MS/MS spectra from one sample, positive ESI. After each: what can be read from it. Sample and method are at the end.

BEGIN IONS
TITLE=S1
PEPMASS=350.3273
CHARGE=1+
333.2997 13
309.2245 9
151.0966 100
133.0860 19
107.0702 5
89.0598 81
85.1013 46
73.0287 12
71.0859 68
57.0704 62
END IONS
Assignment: [M+NH4]+ of C19H40O4; a weak lead is 2-[2-(2-tridecoxyethoxy)ethoxy]ethanol, CCCCCCCCCCCCCOCCOCCOCCO or something close to it. Class: Organooxygen compounds. Observed at 330 s.
Annotated peaks: 57.0704 C4H9+; 71.0859 C5H11+; 73.0287 C3H5O2+; 85.1013 C6H13+; 107.0702 C4H11O3+; 151.0966 C6H15O4+; 333.2997 C19H41O4+ (loss of NH3)
Chance of each structure for C19H40O4 [M+NH4]+: 2-[2-(2-tridecoxyethoxy)ethoxy]ethanol, CCCCCCCCCCCCCOCCOCCOCCO: 0.59; 2-[2-[2-(11-methyldodecoxy)ethoxy]ethoxy]ethanol, CC(C)CCCCCCCCCCOCCOCCOCCO: 0.07; something else: 0.34

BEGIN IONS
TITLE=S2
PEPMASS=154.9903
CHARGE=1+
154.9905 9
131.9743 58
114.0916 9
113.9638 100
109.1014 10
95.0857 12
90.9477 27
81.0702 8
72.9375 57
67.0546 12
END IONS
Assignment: Reads as inorganic or metal-containing ion. Observed at 327 s.

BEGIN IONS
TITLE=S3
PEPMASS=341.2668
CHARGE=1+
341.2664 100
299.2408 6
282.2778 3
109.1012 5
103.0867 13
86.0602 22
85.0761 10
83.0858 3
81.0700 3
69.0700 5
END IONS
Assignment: Low-mass fragments fit 109.1012 C8H13+, 103.0867 C4H11N2O+, 86.0602 C4H8NO+, 85.0761 C4H9N2+, 83.0858 C6H11+, 81.0700 C6H9+, 69.0700 C5H9+. Observed at 331 s.

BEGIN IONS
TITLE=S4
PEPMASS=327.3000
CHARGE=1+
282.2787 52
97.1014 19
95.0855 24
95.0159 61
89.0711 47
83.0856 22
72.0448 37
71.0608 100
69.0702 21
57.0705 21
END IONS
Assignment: Likely formula C19H38N2O2 ([M+H]+, ion C19H39N2O2+). A better scan would help confirm this. Observed at 329 s.
Annotated peaks: 57.0705 C4H9+; 69.0702 C5H9+; 71.0608 C3H7N2+; 72.0448 C3H6NO+; 83.0856 C6H11+; 89.0711 C3H9N2O+; 95.0855 C7H11+; 97.1014 C7H13+; 282.2787 C18H36NO+ (loss of CH3NO)

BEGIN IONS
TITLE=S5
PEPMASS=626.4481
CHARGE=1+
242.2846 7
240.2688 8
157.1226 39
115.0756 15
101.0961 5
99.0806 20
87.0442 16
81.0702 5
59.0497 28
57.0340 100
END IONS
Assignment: Likely formula C31H60O11 ([M+NH4]+, ion C31H64NO11+). Observed at 326 s.
Annotated peaks: 57.0340 C3H5O+; 59.0497 C3H7O+; 81.0702 C6H9+; 87.0442 C4H7O2+; 99.0806 C6H11O+; 101.0961 C6H13O+; 115.0756 C6H11O2+; 157.1226 C9H17O2+; 240.2688 C16H34N+; 242.2846 C16H36N+

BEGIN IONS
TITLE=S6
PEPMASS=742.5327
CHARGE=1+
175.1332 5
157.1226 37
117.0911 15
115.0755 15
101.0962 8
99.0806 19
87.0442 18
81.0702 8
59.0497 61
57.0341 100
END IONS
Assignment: Candidate ion formulas, none certain: C37H76NO13+, score 0.33. Low-mass fragments fit 157.1226 C9H17O2+, 115.0755 C6H11O2+, 99.0806 C6H11O+, 87.0442 C4H7O2+, 81.0702 C6H9+, 59.0497 C3H7O+, 57.0341 C3H5O+. Observed at 335 s.

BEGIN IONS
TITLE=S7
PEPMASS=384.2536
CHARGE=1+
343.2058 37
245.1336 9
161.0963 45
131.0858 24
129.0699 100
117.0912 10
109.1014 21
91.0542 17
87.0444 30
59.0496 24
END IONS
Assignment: Likely formula C24H30O3 ([M+NH4]+, ion C24H34NO3+). Observed at 326 s.
Annotated peaks: 59.0496 C3H7O+; 87.0444 C4H7O2+; 91.0542 C7H7+; 109.1014 C8H13+; 117.0912 C6H13O2+; 129.0699 C10H9+; 131.0858 C10H11+; 161.0963 C11H13O+

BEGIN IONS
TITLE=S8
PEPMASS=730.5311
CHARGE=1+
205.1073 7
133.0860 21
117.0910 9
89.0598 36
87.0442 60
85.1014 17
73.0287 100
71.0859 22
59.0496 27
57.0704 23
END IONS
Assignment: Likely formula C36H72O13 ([M+NH4]+, ion C36H76NO13+). A better scan would help confirm this. Observed at 336 s.
Annotated peaks: 57.0704 C4H9+; 59.0496 C3H7O+; 71.0859 C5H11+; 73.0287 C3H5O2+; 85.1014 C6H13+; 87.0442 C4H7O2+; 89.0598 C4H9O2+; 117.0910 C6H13O2+; 133.0860 C6H13O3+; 205.1073 C9H17O5+
Chance of each structure for C36H72O13 [M+NH4]+: CCCCCCCCCCCCCC(=O)OCCOCCOCCOCCOCCOCCOCCOCCOCCOCCOCCO: 0.44; something else: 0.56

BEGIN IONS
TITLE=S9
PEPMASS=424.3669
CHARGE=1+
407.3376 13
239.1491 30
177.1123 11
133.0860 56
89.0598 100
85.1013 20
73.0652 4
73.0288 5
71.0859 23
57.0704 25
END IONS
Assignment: Low-mass fragments fit 89.0598 C4H9O2+, 85.1013 C6H13+, 73.0288 C3H5O2+, 71.0859 C5H11+, 57.0704 C4H9+. Observed at 328 s.

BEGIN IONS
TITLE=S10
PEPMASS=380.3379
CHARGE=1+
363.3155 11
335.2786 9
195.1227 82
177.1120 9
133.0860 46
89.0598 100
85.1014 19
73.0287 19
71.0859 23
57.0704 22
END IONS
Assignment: Likely 3,6,9,12-Tetraoxatetracosan-1-ol, CCCCCCCCCCCCOCCOCCOCCOCCO or a close isomer (C20H42O5, [M+NH4]+). Class: Organooxygen compounds. Observed at 328 s.
Annotated peaks: 57.0704 C4H9+; 71.0859 C5H11+; 73.0287 C3H5O2+; 85.1014 C6H13+; 195.1227 C8H19O5+; 335.2786 C18H39O5+ (loss of C2H7N)
Chance of each structure for C20H42O5 [M+NH4]+: 3,6,9,12-Tetraoxatetracosan-1-ol, CCCCCCCCCCCCOCCOCCOCCOCCO: 0.79; 2-[2-[2-[2-(5-methylundecoxy)ethoxy]ethoxy]ethoxy]ethanol, CCCCCCC(C)CCCCOCCOCCOCCOCCO: 0.05; something else: 0.16

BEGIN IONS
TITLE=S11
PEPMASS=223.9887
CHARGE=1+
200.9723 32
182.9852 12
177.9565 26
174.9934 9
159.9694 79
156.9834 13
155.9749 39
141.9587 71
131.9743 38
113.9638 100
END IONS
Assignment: Reads as inorganic or metal-containing ion. Observed at 330 s.

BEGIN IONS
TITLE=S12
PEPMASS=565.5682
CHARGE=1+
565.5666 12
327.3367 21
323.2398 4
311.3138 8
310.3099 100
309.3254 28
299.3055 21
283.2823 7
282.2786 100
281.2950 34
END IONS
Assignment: Likely N-[2-(hexadecanoylamino)ethyl]octadecanamide, CCCCCCCCCCCCCCCCCC(=O)NCCNC(=O)CCCCCCCCCCCCCCC or a close isomer (C36H72N2O2, [M+H]+). Class: Fatty Acyls. Observed at 336 s.
Annotated peaks: 281.2950 C18H37N2+; 282.2786 C18H36NO+; 299.3055 C18H39N2O+; 309.3254 C20H41N2+; 310.3099 C20H40NO+; 327.3367 C20H43N2O+; 565.5666 C36H73N2O2+ precursor
Chance of each structure for C36H72N2O2 [M+H]+: N-[2-(hexadecanoylamino)ethyl]octadecanamide, CCCCCCCCCCCCCCCCCC(=O)NCCNC(=O)CCCCCCCCCCCCCCC: 0.73; something else: 0.27

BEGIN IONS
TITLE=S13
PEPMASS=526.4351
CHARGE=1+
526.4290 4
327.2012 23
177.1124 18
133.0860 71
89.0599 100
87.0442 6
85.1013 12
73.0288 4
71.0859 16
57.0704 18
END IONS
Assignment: [M+NH4]+ of C27H56O8; a weak lead is CCCCCCCCCCCCCOCCOCCOCCOCCOCCOCCOCCO or something close to it. Class: Organooxygen compounds. Observed at 332 s.
Annotated peaks: 57.0704 C4H9+; 71.0859 C5H11+; 85.1013 C6H13+; 87.0442 C4H7O2+; 327.2012 C14H31O8+; 526.4290 C27H60NO8+ precursor
Chance of each structure for C27H56O8 [M+NH4]+: CCCCCCCCCCCCCOCCOCCOCCOCCOCCOCCOCCO: 0.70; CC(C)CCCCCCCCCCOCCOCCOCCOCCOCCOCCOCCO: 0.04; something else: 0.26

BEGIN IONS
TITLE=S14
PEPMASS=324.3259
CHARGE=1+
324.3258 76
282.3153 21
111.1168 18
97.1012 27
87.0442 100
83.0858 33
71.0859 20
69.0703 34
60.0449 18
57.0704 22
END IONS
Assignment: Best ion formula, uncertain: C21H42NO+. Another ion of the same compound would help confirm this. Observed at 329 s.
Annotated peaks: 57.0704 C4H9+; 60.0449 C2H6NO+; 69.0703 C5H9+; 71.0859 C5H11+; 83.0858 C6H11+; 97.1012 C7H13+; 111.1168 C8H15+; 282.3153 C19H40N+ (loss of C2H2O); 324.3258 C21H42NO+ precursor

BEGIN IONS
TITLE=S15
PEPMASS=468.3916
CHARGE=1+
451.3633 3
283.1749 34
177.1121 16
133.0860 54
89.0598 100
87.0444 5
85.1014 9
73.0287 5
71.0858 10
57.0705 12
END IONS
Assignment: Likely formula C24H50O7 ([M+NH4]+, ion C24H54NO7+). Class: Organooxygen compounds. Observed at 327 s.
Annotated peaks: 57.0705 C4H9+; 71.0858 C5H11+; 73.0287 C3H5O2+; 85.1014 C6H13+; 87.0444 C4H7O2+; 283.1749 C12H27O7+
Chance of each structure for C24H50O7 [M+NH4]+: Hexaethylene glycol monododecyl ether, CCCCCCCCCCCCOCCOCCOCCOCCOCCOCCO: 0.14; CCCCCCCCCCC(C)OCCOCCOCCOCCOCCOCCO (in silico): 0.10; CC(C)CC(C)CC(CC(C)C)OCCOCCOCCOCCOCCOCCO: 0.05; something else: 0.71

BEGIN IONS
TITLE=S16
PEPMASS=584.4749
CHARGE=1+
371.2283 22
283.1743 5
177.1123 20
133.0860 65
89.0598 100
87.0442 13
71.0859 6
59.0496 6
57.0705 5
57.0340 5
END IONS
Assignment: [M+NH4]+ of C30H62O9; a weak lead is CCCCCCCCCCCCCCOCCOCCOCCOCCOCCOCCOCCOCCO or something close to it. Class: Organooxygen compounds. Observed at 340 s.
Annotated peaks: 57.0340 C3H5O+; 57.0705 C4H9+; 59.0496 C3H7O+; 71.0859 C5H11+; 87.0442 C4H7O2+; 89.0598 C4H9O2+; 133.0860 C6H13O3+; 177.1123 C8H17O4+; 283.1743 C12H27O7+; 371.2283 C16H35O9+
Chance of each structure for C30H62O9 [M+NH4]+: CCCCCCCCCCCCCCOCCOCCOCCOCCOCCOCCOCCOCCO: 0.62; something else: 0.38

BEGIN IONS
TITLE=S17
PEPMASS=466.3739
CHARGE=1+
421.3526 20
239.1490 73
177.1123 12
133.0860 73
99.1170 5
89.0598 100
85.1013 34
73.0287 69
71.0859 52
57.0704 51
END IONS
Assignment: Likely formula C24H48O7 ([M+NH4]+, ion C24H52NO7+). Class: Carboxylic acids and derivatives. Observed at 339 s.
Annotated peaks: 57.0704 C4H9+; 71.0859 C5H11+; 73.0287 C3H5O2+; 85.1013 C6H13+; 99.1170 C7H15+; 239.1490 C10H23O6+; 421.3526 C23H49O6+ (loss of CH3NO)
Chance of each structure for C24H48O7 [M+NH4]+: CCCCCCCCCCCCCC(=O)OCCOCCOCCOCCOCCO: 0.07; CCCCCCCCCCCCCOCCOCCOCCOCCOCCOC=O (in silico): 0.07; CCCCCCCCCCCCOCCOCCOCCOCCOCCOC(C)=O: 0.04; something else: 0.82

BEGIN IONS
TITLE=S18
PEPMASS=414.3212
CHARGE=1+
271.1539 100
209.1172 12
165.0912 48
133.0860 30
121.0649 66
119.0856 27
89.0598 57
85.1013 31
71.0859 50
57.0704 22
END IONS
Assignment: [M+NH4]+ of C23H40O5; a weak lead is nonoxynol 4, CCCCCCCCCc1ccc(OCCOCCOCCOCCO)cc1 or something close to it. Observed at 325 s.
Annotated peaks: 57.0704 C4H9+; 71.0859 C5H11+; 85.1013 C6H13+; 119.0856 C9H11+; 121.0649 C8H9O+; 165.0912 C10H13O2+; 209.1172 C12H17O3+; 271.1539 C14H23O5+
Chance of each structure for C23H40O5 [M+NH4]+: CCCCCCC(C)(C)c1ccc(OCCOCCOCCOCCO)cc1: 0.30; nonoxynol 4, CCCCCCCCCc1ccc(OCCOCCOCCOCCO)cc1: 0.19; something else: 0.51

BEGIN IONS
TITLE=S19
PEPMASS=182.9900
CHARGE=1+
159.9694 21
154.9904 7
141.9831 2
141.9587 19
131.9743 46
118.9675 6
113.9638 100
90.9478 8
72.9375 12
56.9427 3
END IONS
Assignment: Reads as inorganic or metal-containing ion. Observed at 327 s.

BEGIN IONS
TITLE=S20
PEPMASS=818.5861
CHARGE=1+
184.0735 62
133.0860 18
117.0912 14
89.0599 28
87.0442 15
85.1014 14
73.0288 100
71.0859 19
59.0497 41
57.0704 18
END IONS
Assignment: Low-mass fragments fit 117.0912 C6H13O2+, 89.0599 C4H9O2+, 87.0442 C4H7O2+, 85.1014 C6H13+, 73.0288 C3H5O2+, 71.0859 C5H11+, 59.0497 C3H7O+, 57.0704 C4H9+. Observed at 335 s.

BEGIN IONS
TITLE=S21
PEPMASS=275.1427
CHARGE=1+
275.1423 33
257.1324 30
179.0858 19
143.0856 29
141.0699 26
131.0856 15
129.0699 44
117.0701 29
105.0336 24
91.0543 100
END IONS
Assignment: Likely formula C20H18O ([M+H]+, ion C20H19O+). Observed at 325 s.
Annotated peaks: 91.0543 C7H7+; 105.0336 C7H5O+; 117.0701 C9H9+; 129.0699 C10H9+; 131.0856 C10H11+; 141.0699 C11H9+; 143.0856 C11H11+; 179.0858 C14H11+ (loss of C6H8O); 257.1324 C20H17+ (loss of H2O); 275.1423 C20H19O+ precursor

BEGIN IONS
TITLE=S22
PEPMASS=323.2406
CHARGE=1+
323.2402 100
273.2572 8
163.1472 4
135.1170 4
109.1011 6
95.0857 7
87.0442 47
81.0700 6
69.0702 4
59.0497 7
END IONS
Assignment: Low-mass fragments fit 135.1170 C10H15+, 109.1011 C8H13+, 95.0857 C7H11+, 87.0442 C4H7O2+, 81.0700 C6H9+, 69.0702 C5H9+, 59.0497 C3H7O+. Observed at 340 s.

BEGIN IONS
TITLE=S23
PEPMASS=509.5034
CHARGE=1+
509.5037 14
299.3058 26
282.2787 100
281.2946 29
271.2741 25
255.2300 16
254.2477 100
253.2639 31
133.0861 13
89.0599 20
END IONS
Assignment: Likely N-[2-(tetradecanoylamino)ethyl]hexadecanamide, CCCCCCCCCCCCCCCC(=O)NCCNC(=O)CCCCCCCCCCCCC or a close isomer (C32H64N2O2, [M+H]+). Observed at 334 s.
Annotated peaks: 253.2639 C16H33N2+; 254.2477 C16H32NO+; 271.2741 C16H35N2O+; 281.2946 C18H37N2+; 282.2787 C18H36NO+; 299.3058 C18H39N2O+; 509.5037 C32H65N2O2+ precursor
Chance of each structure for C32H64N2O2 [M+H]+: N-[2-(tetradecanoylamino)ethyl]hexadecanamide, CCCCCCCCCCCCCCCC(=O)NCCNC(=O)CCCCCCCCCCCCC: 0.78; something else: 0.22

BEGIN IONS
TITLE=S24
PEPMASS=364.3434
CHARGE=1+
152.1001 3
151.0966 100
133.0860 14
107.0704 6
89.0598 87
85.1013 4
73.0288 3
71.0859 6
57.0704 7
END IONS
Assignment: [M+NH4]+ of C20H42O4; a weak lead is 2-[2-(2-tetradecoxyethoxy)ethoxy]ethanol, CCCCCCCCCCCCCCOCCOCCOCCO or something close to it. Class: Organooxygen compounds. Observed at 342 s.
Annotated peaks: 57.0704 C4H9+; 71.0859 C5H11+; 107.0704 C4H11O3+; 151.0966 C6H15O4+
Chance of each structure for C20H42O4 [M+NH4]+: 2-[2-(2-tetradecoxyethoxy)ethoxy]ethanol, CCCCCCCCCCCCCCOCCOCCOCCO: 0.59; something else: 0.41

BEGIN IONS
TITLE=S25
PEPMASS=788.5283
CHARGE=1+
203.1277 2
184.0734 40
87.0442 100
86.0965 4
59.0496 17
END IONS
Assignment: Low-mass fragments fit 87.0442 C4H7O2+, 59.0496 C3H7O+. Observed at 327 s.

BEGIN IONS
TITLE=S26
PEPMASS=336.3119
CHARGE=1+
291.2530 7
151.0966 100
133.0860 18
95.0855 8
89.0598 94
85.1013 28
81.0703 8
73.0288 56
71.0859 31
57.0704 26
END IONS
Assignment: Likely Triethylene Glycol Monododecyl Ether, CCCCCCCCCCCCOCCOCCOCCO or a close isomer (C18H38O4, [M+NH4]+). Class: Organooxygen compounds. Observed at 329 s.
Annotated peaks: 57.0704 C4H9+; 71.0859 C5H11+; 73.0288 C3H5O2+; 81.0703 C6H9+; 85.1013 C6H13+; 95.0855 C7H11+; 151.0966 C6H15O4+; 291.2530 C16H35O4+ (loss of C2H7N)
Chance of each structure for C18H38O4 [M+NH4]+: Triethylene Glycol Monododecyl Ether, CCCCCCCCCCCCOCCOCCOCCO: 0.76; 2-[2-[2-(10-methylundecoxy)ethoxy]ethoxy]ethanol, CC(C)CCCCCCCCCOCCOCCOCCO: 0.03; something else: 0.21

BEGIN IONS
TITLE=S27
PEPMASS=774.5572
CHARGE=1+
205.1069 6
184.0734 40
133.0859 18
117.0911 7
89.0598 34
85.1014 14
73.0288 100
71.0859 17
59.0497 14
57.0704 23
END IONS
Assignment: Low-mass fragments fit 117.0911 C6H13O2+, 89.0598 C4H9O2+, 85.1014 C6H13+, 73.0288 C3H5O2+, 71.0859 C5H11+, 59.0497 C3H7O+, 57.0704 C4H9+. Observed at 336 s.

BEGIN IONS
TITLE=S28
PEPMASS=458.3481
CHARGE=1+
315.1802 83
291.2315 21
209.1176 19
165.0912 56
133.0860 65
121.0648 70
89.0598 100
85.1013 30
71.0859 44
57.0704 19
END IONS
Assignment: [M+NH4]+ of C25H44O6; a weak lead is CCCCCCCCCc1ccc(OCCOCCOCCOCCOCCO)cc1 or something close to it. Class: Benzene and substituted derivatives. Observed at 324 s.
Annotated peaks: 57.0704 C4H9+; 71.0859 C5H11+; 85.1013 C6H13+; 121.0648 C8H9O+; 165.0912 C10H13O2+; 209.1176 C12H17O3+; 315.1802 C16H27O6+
Chance of each structure for C25H44O6 [M+NH4]+: CCCCCCC(C)(C)c1ccc(OCCOCCOCCOCCOCCO)cc1: 0.28; CCCCCCCCCc1ccc(OCCOCCOCCOCCOCCO)cc1: 0.14; something else: 0.58

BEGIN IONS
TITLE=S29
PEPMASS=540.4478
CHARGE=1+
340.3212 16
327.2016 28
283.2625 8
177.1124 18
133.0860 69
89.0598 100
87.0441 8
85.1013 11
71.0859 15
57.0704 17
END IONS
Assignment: [M+NH4]+ of C28H58O8; a weak lead is CCCCCCCCCCCCCCOCCOCCOCCOCCOCCOCCOCCO or something close to it. Class: Organooxygen compounds. Observed at 342 s.
Annotated peaks: 57.0704 C4H9+; 71.0859 C5H11+; 85.1013 C6H13+; 87.0441 C4H7O2+; 283.2625 C18H35O2+; 327.2016 C14H31O8+
Chance of each structure for C28H58O8 [M+NH4]+: CCCCCCCCCCCCCCOCCOCCOCCOCCOCCOCCOCCO: 0.58; something else: 0.42

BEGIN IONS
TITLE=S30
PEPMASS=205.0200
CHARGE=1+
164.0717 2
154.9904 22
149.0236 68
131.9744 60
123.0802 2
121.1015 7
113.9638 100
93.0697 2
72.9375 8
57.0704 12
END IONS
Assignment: Reads as inorganic or metal-containing ion. A better scan would help confirm this. Observed at 329 s.

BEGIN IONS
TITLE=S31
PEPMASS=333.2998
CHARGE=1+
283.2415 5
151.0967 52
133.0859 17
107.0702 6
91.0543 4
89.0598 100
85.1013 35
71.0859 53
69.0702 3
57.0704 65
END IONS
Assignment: [M+H]+ of C19H40O4; a weak lead is 2-[2-(2-tridecoxyethoxy)ethoxy]ethanol, CCCCCCCCCCCCCOCCOCCOCCO or something close to it. Class: Organooxygen compounds. Observed at 332 s.
Annotated peaks: 57.0704 C4H9+; 71.0859 C5H11+; 85.1013 C6H13+; 107.0702 C4H11O3+; 151.0967 C6H15O4+
Chance of each structure for C19H40O4 [M+H]+: 2-[2-(2-tridecoxyethoxy)ethoxy]ethanol, CCCCCCCCCCCCCOCCOCCOCCO: 0.65; 2-[2-[2-(11-methyldodecoxy)ethoxy]ethoxy]ethanol, CC(C)CCCCCCCCCCOCCOCCOCCO: 0.04; something else: 0.31

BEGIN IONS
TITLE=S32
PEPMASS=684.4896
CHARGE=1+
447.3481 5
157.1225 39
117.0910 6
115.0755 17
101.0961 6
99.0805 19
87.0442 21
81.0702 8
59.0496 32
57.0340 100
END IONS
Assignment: Best ion formula, uncertain: C34H70NO12+. Observed at 331 s.
Annotated peaks: 57.0340 C3H5O+; 59.0496 C3H7O+; 81.0702 C6H9+; 87.0442 C4H7O2+; 99.0805 C6H11O+; 101.0961 C6H13O+; 115.0755 C6H11O2+; 117.0910 C6H13O2+; 157.1225 C9H17O2+

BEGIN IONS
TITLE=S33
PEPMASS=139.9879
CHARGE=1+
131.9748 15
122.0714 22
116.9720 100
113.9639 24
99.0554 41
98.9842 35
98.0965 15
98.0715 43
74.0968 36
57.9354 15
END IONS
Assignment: Reads as inorganic or metal-containing ion. A better scan would help confirm this. Observed at 337 s.

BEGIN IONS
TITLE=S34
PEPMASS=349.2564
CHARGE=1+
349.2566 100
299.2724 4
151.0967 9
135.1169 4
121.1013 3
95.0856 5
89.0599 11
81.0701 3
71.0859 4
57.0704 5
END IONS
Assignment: Low-mass fragments fit 135.1169 C10H15+, 121.1013 C9H13+, 95.0856 C7H11+, 89.0599 C4H9O2+, 81.0701 C6H9+, 71.0859 C5H11+, 57.0704 C4H9+. Observed at 341 s.

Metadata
Sample origin: Homo sapiens
Mass spectrometer: Q Exactive
Method: C18 positive ESI, Q Exactive
Run type: standard
Material: standard mix of compounds
Title: Amerindians UrbanizationGradient
